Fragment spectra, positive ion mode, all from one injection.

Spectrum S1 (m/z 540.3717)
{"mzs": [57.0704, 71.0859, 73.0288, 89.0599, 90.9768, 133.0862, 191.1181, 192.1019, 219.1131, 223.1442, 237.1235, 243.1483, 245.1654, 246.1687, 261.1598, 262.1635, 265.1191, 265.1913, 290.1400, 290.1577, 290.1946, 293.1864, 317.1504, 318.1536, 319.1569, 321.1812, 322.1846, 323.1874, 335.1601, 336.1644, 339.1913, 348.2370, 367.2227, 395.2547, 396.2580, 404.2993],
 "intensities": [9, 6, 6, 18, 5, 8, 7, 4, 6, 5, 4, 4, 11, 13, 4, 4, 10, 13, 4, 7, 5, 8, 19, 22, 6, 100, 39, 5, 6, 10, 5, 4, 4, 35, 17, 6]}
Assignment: Low-mass fragments fit 133.0862 C6H13O3+, 89.0599 C4H9O2+, 73.0288 C3H5O2+, 71.0859 C5H11+, 57.0704 C4H9+. RT 6.3 min.

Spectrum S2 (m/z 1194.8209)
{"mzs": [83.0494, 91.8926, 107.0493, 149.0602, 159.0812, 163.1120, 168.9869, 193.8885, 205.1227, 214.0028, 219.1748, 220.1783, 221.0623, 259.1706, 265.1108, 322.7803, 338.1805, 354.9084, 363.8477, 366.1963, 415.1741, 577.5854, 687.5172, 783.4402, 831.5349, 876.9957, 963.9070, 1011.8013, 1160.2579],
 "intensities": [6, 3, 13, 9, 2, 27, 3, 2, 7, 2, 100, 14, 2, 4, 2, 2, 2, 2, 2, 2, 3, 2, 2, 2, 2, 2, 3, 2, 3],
 "label": ["C5H7O+", "", "C7H7O+", "C9H9O2+", "", "C11H15O+", "", "", "C13H17O2+", "", "C15H23O+", "", "", "C17H23O2+", "", "", "", "", "", "", "", "", "", "", "", "", "", "", ""]}
Assignment: [M+NH4]+ of C73H108O12; best candidate, uncertain: Antioxidant 1010, CC(C)(C)c1cc(CCC(=O)OCC(COC(=O)CCc2cc(C(C)(C)C)c(O)c(C(C)(C)C)c2)(COC(=O)CCc2cc(C(C)(C)C)c(O)c(C(C)(C)C)c2)COC(=O)CCc2cc(C(C)(C)C)c(O)c(C(C)(C)C)c2)cc(C(C)(C)C)c1O. (p = 0.54). RT 5.3 min.
Candidates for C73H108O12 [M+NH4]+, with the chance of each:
- Antioxidant 1010, CC(C)(C)c1cc(CCC(=O)OCC(COC(=O)CCc2cc(C(C)(C)C)c(O)c(C(C)(C)C)c2)(COC(=O)CCc2cc(C(C)(C)C)c(O)c(C(C)(C)C)c2)COC(=O)CCc2cc(C(C)(C)C)c(O)c(C(C)(C)C)c2)cc(C(C)(C)C)c1O 0.54
- not listed 0.46

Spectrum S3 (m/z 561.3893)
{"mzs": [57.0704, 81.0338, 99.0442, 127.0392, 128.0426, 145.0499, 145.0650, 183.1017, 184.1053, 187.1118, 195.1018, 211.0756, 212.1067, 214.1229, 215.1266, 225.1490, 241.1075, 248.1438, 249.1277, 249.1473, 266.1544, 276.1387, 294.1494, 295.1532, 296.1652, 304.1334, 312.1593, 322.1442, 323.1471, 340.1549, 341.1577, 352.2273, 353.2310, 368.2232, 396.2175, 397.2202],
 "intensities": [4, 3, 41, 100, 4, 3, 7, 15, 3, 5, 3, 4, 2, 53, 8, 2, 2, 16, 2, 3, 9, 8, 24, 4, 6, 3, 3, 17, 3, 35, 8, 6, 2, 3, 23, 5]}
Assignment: Low-mass fragments fit 127.0392 C6H7O3+, 99.0442 C5H7O2+. RT 6.7 min.

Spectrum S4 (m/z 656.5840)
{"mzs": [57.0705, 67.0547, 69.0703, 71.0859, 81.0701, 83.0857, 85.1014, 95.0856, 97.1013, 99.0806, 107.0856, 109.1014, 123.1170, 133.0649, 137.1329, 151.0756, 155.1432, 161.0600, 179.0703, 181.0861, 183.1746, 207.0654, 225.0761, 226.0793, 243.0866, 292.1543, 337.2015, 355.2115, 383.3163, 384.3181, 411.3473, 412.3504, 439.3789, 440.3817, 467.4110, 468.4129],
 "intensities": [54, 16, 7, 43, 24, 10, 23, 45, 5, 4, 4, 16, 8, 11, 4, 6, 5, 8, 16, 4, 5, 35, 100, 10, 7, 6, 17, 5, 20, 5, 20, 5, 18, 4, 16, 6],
 "label": ["C4H9+", "C5H7+", "C5H9+", "C5H11+", "C6H9+", "C6H11+", "C6H13+", "C7H11+", "C7H13+", "", "C8H11+", "C8H13+", "C9H15+", "C9H9O+", "", "C9H11O2+", "C10H19O+", "C10H9O2+", "C10H11O3+", "", "C12H23O+", "", "", "", "", "", "", "", "C23H43O4+", "", "C25H47O4+", "", "C27H51O4+", "", "C29H55O4+ (loss of C10H23NO2)", ""]}
Assignment: The ion is C39H78NO6+. Likely class: Glycerolipids. (p = 1.00). RT 6.5 min.

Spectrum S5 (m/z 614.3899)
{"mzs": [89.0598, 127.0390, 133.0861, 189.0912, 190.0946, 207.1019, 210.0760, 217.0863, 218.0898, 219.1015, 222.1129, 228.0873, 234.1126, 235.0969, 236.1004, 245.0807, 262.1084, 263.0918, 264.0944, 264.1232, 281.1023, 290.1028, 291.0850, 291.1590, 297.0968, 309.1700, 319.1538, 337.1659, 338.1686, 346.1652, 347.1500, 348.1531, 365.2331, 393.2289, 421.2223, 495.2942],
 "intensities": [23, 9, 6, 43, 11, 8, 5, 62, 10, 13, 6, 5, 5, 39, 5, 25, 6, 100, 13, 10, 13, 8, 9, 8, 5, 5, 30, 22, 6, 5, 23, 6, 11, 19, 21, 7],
 "label": ["C4H9O2+", "C6H7O3+", "C6H13O3+", "C12H13O2+", "", "C12H15O3+", "C10H12NO4+", "C13H13O3+", "", "C13H15O3+", "C12H16NO3+", "C10H14NO5+", "C13H16NO3+", "C13H15O4+", "", "C14H13O4+", "C14H16NO4+", "C14H15O5+", "", "C14H18NO4+", "C14H17O6+", "C15H16NO5+", "", "C17H23O4+", "C14H17O7+", "C17H25O5+", "C18H23O5+", "C18H25O6+", "", "", "", "", "C21H33O5+", "C22H33O6+", "", ""]}
Assignment: Likely formula C32H52O10 ([M+NH4]+, ion C32H56NO10+). This scan alone may not settle the call. (p = 0.72). RT 6.2 min.

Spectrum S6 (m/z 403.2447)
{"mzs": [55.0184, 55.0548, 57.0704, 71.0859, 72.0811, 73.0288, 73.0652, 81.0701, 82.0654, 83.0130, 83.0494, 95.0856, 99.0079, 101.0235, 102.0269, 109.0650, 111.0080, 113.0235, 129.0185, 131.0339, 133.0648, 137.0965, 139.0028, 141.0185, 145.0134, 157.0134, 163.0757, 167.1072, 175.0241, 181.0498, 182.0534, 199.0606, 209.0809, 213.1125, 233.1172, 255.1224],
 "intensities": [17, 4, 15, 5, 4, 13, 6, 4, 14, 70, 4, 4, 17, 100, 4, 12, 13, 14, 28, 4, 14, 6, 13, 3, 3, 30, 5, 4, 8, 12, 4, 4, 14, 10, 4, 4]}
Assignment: Low-mass fragments fit 157.0134 C6H5O5+, 137.0965 C9H13O+, 129.0185 C5H5O4+, 113.0235 C5H5O3+, 111.0080 C5H3O3+, 109.0650 C7H9O+, 101.0235 C4H5O3+, 99.0079 C4H3O3+, 83.0130 C4H3O2+, 82.0654 C5H8N+, 73.0652 C4H9O+, 73.0288 C3H5O2+, 71.0859 C5H11+, 57.0704 C4H9+, 55.0184 C3H3O+. RT 5.6 min.

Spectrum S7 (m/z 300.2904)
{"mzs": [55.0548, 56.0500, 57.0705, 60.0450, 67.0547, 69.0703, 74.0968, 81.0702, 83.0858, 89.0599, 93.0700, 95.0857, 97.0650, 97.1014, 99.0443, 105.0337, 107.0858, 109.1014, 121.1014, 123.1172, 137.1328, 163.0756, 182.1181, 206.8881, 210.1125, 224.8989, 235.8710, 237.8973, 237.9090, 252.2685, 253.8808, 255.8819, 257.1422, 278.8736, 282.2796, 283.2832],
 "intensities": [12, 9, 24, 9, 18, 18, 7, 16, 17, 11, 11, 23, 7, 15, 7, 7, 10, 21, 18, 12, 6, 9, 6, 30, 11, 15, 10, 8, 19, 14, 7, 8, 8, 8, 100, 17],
 "label": ["C4H7+", "C3H6N+", "C4H9+", "C2H6NO+", "C5H7+", "C5H9+", "C4H12N+", "C6H9+", "C6H11+", "", "C7H9+", "C7H11+", "C6H9O+", "C7H13+", "C5H7O2+", "", "C8H11+ (loss of C10H27NO2)", "C8H13+ (loss of C10H25NO2)", "C9H13+ (loss of C9H25NO2)", "C9H15+ (loss of C9H23NO2)", "C10H17+ (loss of C8H21NO2)", "", "", "", "", "", "", "", "", "C17H34N+ (loss of CH4O2)", "", "", "", "", "C18H36NO+ (loss of H2O)", ""]}
Assignment: Likely formula C18H37NO2 ([M+H]+, ion C18H38NO2+). (p = 0.85). RT 4.2 min.
Candidates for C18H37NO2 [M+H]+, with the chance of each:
- 5-hydroxy,3E-sphingosine, CCCCCCCCCCCCCC(O)C=CC(N)CO 0.05
- 1-[(2S,3R)-3-(hydroxymethyl)aziridin-2-yl]pentadecan-1-ol, CCCCCCCCCCCCCCC(O)C1NC1CO 0.04
- 6-dodecyl-2-(hydroxymethyl)piperidin-3-ol, CCCCCCCCCCCCC1CCC(O)C(CO)N1 0.04
- not listed 0.87

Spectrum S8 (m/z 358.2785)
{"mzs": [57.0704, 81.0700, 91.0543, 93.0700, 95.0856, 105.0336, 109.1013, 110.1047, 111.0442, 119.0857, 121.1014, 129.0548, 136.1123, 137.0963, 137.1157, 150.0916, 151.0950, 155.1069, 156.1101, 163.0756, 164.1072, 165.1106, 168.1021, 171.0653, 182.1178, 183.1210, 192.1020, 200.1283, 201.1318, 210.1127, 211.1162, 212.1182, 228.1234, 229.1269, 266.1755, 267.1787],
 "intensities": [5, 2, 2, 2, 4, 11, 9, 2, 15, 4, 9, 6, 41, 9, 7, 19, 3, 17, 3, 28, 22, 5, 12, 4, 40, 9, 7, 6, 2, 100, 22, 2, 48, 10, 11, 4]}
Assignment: Low-mass fragments fit 155.1069 C9H15O2+, 150.0916 C9H12NO+, 137.0963 C9H13O+, 136.1123 C9H14N+, 129.0548 C6H9O3+, 121.1014 C9H13+, 111.0442 C6H7O2+, 109.1013 C8H13+. RT 5.7 min.

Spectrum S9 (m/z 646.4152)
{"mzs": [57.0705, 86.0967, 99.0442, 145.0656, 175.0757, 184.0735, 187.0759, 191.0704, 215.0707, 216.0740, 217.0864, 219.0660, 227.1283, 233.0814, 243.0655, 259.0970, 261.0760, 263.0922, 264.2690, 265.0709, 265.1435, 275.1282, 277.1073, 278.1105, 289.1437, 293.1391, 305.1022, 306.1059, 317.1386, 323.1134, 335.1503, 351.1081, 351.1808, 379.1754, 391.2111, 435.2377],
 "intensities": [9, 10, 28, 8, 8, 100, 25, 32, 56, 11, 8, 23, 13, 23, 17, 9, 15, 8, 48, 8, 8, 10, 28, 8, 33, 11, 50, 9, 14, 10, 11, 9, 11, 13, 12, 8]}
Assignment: Low-mass fragments fit 99.0442 C5H7O2+, 86.0967 C5H12N+, 57.0705 C4H9+. RT 6.5 min.

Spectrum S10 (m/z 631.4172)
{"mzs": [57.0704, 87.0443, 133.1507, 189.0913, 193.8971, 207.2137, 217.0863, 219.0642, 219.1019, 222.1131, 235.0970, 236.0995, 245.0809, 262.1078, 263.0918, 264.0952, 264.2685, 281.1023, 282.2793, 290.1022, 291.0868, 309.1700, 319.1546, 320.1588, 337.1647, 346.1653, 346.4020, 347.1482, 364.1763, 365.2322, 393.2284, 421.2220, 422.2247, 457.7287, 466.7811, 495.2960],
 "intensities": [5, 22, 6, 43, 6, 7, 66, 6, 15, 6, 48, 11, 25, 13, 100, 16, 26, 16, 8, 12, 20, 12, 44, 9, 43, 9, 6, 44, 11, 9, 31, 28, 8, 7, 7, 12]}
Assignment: Low-mass fragments fit 87.0443 C4H7O2+, 57.0704 C4H9+. RT 6.2 min.

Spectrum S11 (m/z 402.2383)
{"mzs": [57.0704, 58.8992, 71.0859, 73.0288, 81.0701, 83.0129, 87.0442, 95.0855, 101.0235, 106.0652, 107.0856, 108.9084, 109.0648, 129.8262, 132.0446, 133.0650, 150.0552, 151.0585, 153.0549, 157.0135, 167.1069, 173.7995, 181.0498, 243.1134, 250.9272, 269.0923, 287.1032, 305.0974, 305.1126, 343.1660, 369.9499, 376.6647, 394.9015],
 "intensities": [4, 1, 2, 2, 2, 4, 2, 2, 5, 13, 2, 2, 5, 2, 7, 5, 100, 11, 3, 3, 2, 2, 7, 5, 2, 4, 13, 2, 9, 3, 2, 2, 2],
 "label": ["C4H9+", "", "", "", "", "C4H3O2+", "", "", "C4H5O3+", "C7H8N+", "", "", "C7H9O+", "", "C8H6NO+", "C9H9O+", "C8H8NO2+", "", "", "", "", "", "C9H9O4+", "C14H15N2O2+ (loss of C8H17NO2)", "", "", "C15H15N2O4+ (loss of C7H17N)", "", "", "", "", "", ""]}
Assignment: Likely formula C22H28N2O4 ([M+NH4]+, ion C22H32N3O4+). Likely class: Benzene and substituted derivatives. (p = 0.81). RT 5.4 min.
Candidates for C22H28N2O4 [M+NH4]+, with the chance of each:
- CC(C)OC(=O)Nc1ccc(Cc2ccc(NC(=O)OC(C)(C)C)cc2)cc1 (in silico) 0.17
- not listed 0.83

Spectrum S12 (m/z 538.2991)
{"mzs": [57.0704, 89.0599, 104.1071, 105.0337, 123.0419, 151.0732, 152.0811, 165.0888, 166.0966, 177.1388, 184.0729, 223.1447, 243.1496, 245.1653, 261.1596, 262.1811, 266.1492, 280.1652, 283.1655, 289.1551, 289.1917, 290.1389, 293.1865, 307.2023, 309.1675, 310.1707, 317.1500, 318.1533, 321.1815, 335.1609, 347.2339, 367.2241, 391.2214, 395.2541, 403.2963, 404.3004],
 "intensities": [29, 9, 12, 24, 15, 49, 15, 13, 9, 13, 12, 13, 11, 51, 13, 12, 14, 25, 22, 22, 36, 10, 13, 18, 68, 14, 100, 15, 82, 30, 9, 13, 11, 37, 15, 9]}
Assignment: Low-mass fragments fit 104.1071 C5H14NO+, 89.0599 C4H9O2+, 57.0704 C4H9+. RT 6.0 min.

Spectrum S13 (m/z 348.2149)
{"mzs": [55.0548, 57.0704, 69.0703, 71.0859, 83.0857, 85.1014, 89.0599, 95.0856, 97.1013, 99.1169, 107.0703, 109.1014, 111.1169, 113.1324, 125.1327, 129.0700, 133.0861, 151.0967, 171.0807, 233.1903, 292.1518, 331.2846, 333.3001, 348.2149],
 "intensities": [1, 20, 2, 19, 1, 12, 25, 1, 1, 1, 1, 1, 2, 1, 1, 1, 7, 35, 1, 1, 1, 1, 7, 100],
 "label": ["", "C4H9+", "C5H9+", "C5H11+", "", "C6H13+", "", "", "", "", "", "", "C8H15+", "", "", "", "", "C6H15O4+ (loss of C12H16NNa)", "", "C16H25O+ (loss of C2H6NNaO3)", "", "", "", "C18H31NNaO4+ (precursor)"]}
Assignment: Likely formula C18H31NO4 ([M+Na]+, ion C18H31NNaO4+). This ion alone may not settle the call. (p = 0.90). RT 5.5 min.

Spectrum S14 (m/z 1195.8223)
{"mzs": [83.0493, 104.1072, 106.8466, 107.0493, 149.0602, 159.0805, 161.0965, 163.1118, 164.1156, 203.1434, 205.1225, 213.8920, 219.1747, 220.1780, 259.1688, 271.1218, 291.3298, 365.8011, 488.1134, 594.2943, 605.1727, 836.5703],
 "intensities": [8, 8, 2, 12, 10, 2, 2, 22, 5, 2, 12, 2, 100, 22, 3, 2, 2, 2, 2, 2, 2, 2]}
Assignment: Low-mass fragments fit 163.1118 C11H15O+, 107.0493 C7H7O+, 104.1072 C5H14NO+, 83.0493 C5H7O+. RT 5.5 min.

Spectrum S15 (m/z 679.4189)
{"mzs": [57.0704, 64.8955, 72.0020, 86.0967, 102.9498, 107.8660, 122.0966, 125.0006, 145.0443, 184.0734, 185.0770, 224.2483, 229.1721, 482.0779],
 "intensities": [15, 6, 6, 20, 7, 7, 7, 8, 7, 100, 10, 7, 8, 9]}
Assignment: Low-mass fragments fit 122.0966 C8H12N+, 86.0967 C5H12N+, 57.0704 C4H9+. RT 6.0 min.

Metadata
Organism or sample type: Mus musculus
Mass spectrometer: Q Exactive
Sample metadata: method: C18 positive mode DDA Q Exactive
Dataset: Maternal Infant Mouse Antibiotics
Keywords: antibiotics, milk
Repository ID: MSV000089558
